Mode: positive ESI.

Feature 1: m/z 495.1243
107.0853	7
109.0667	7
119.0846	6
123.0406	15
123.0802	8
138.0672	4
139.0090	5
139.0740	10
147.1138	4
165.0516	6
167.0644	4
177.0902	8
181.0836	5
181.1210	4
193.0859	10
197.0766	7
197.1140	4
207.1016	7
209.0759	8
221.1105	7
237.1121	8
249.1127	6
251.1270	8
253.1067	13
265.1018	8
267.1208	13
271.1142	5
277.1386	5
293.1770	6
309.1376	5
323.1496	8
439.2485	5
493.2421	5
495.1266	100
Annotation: Ion formula probably C24H24NaO10+. Another ion of the same compound would help confirm this. tR 5.6 min.

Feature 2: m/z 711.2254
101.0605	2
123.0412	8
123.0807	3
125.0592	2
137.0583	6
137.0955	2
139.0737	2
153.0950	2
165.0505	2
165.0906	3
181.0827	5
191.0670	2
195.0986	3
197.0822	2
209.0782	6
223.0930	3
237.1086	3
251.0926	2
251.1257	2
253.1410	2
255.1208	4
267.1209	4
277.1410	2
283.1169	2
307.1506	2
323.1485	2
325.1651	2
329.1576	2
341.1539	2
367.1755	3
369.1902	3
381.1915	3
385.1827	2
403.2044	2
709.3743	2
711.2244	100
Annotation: Small ions: 101.0605 C5H9O2+. No confident formula. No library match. tR 6.4 min.

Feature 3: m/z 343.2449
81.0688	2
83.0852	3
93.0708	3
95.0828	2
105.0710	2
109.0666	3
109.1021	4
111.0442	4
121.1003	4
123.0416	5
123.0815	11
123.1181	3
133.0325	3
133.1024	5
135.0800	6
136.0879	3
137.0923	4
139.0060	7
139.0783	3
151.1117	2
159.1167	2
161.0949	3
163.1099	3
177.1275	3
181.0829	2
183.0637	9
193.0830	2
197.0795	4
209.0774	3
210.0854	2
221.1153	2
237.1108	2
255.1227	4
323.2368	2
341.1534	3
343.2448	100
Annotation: Small ions: 159.1167 C12H15+, 111.0442 C6H7O2+, 83.0852 C6H11+. No confident formula. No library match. tR 6.6 min.

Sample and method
Source given for the study: food metagenome
Acquired on: maXis
Study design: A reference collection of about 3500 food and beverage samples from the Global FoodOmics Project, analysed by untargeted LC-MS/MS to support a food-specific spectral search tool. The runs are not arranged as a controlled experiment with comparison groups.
Extract: ethanol
Material: food and beverage
Method: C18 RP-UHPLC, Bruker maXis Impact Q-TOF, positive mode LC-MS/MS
Project: Global Foodomics dataset 3500
Accession: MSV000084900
